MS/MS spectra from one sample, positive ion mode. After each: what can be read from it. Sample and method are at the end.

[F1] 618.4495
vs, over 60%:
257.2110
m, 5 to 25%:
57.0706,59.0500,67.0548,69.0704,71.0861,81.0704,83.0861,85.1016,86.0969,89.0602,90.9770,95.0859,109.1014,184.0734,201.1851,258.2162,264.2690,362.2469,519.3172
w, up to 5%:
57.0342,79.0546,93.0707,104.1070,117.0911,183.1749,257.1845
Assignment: A weak lead: PE O-28:2, C33H64NO7P, [M+H]+. It comes off at 3735 s.
Peak formulas, by exact mass: 57.0706 = C4H9+; 59.0500 = C3H7O+; 67.0548 = C5H7+; 69.0704 = C5H9+; 71.0861 = C5H11+; 81.0704 = C6H9+; 83.0861 = C6H11+; 85.1016 = C6H13+; 86.0969 = C5H12N+; 95.0859 = C7H11+; 109.1014 = C8H13+; 184.0734 = C5H15NO4P+; 201.1851 = C12H25O2+; 257.2110 = C15H29O3+; 264.2690 = C18H34N+; 362.2469 = C18H37NO4P+

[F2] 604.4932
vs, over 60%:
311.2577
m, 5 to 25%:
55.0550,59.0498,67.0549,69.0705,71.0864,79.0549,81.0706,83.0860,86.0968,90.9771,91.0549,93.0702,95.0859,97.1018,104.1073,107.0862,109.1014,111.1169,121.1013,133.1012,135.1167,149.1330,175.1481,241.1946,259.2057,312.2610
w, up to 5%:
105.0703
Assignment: Composition C37H66NO5+; not identified further. Likely class: Glycerolipids. It comes off at 3716 s.
Peak formulas, by exact mass: 55.0550 = C4H7+; 59.0498 = C3H7O+; 67.0549 = C5H7+; 69.0705 = C5H9+; 71.0864 = C5H11+; 79.0549 = C6H7+; 81.0706 = C6H9+; 83.0860 = C6H11+; 91.0549 = C7H7+; 93.0702 = C7H9+; 95.0859 = C7H11+; 97.1018 = C7H13+; 105.0703 = C8H9+; 107.0862 = C8H11+; 109.1014 = C8H13+; 111.1169 = C8H15+; 121.1013 = C9H13+; 133.1012 = C10H13+; 135.1167 = C10H15+; 149.1330 = C11H17+; 175.1481 = C13H19+; 259.2057 = C18H27O+

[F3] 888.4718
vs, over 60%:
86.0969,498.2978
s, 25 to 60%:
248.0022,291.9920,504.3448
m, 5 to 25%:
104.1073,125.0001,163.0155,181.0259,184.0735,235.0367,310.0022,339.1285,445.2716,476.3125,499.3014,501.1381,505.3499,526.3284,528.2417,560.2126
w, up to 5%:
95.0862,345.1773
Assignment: Small ions: 104.1073 C5H14NO+, 86.0969 C5H12N+. It comes off at 3670 s.

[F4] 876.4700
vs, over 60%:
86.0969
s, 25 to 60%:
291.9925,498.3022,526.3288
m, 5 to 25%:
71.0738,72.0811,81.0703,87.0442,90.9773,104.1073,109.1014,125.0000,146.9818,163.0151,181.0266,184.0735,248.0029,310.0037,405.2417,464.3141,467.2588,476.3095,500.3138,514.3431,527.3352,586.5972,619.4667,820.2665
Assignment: Small ions: 109.1014 C8H13+, 104.1073 C5H14NO+, 87.0442 C4H7O2+, 86.0969 C5H12N+, 81.0703 C6H9+, 72.0811 C4H10N+. It comes off at 3664 s.

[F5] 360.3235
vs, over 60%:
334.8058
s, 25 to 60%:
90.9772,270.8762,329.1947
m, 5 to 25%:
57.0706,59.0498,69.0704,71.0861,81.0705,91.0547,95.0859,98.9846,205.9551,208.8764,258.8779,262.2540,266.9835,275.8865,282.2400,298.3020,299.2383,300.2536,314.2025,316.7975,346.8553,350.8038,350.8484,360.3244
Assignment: Composition C22H43NNaO+; not identified further. Another ion of the same compound would help confirm this. It comes off at 3692 s.

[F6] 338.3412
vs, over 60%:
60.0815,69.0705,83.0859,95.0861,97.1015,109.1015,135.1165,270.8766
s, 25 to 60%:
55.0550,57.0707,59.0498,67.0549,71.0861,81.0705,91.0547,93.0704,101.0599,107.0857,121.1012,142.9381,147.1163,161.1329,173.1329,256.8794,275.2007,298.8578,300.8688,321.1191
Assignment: Tentative composition C22H44NO+. It comes off at 3743 s.
Peak formulas, by exact mass: 55.0550 = C4H7+; 57.0707 = C4H9+; 59.0498 = C3H7O+; 67.0549 = C5H7+; 69.0705 = C5H9+; 71.0861 = C5H11+; 81.0705 = C6H9+; 83.0859 = C6H11+; 91.0547 = C7H7+; 93.0704 = C7H9+; 95.0861 = C7H11+; 97.1015 = C7H13+; 107.0857 = C8H11+; 109.1015 = C8H13+; 121.1012 = C9H13+; 135.1165 = C10H15+; 147.1163 = C11H15+; 161.1329 = C12H17+

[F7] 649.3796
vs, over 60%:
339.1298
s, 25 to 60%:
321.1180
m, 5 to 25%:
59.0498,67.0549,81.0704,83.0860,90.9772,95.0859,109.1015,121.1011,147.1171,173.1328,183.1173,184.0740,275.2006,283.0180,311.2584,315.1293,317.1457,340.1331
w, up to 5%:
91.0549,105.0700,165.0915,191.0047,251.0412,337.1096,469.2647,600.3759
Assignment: Small ions: 173.1328 C13H17+, 147.1171 C11H15+, 121.1011 C9H13+, 109.1015 C8H13+, 95.0859 C7H11+, 83.0860 C6H11+, 81.0704 C6H9+, 67.0549 C5H7+, 59.0498 C3H7O+. It comes off at 3718 s.

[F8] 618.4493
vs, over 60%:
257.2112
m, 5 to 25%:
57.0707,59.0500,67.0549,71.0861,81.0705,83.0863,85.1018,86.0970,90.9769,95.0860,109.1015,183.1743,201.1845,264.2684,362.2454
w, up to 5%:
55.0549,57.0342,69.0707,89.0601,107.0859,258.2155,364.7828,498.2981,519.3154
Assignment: A weak lead: PE O-28:2, C33H64NO7P, [M+H]+. It comes off at 3680 s.
Peak formulas, by exact mass: 57.0707 = C4H9+; 59.0500 = C3H7O+; 67.0549 = C5H7+; 69.0707 = C5H9+; 71.0861 = C5H11+; 81.0705 = C6H9+; 83.0863 = C6H11+; 85.1018 = C6H13+; 86.0970 = C5H12N+; 95.0860 = C7H11+; 109.1015 = C8H13+; 183.1743 = C12H23O+; 257.2112 = C15H29O3+

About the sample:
Source: Vulcanidas insolatus
Instrument: Q Exactive
Preparation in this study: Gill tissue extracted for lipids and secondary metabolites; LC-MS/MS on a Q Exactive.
Material: gill tissue
Title: Bathymodiolus comp
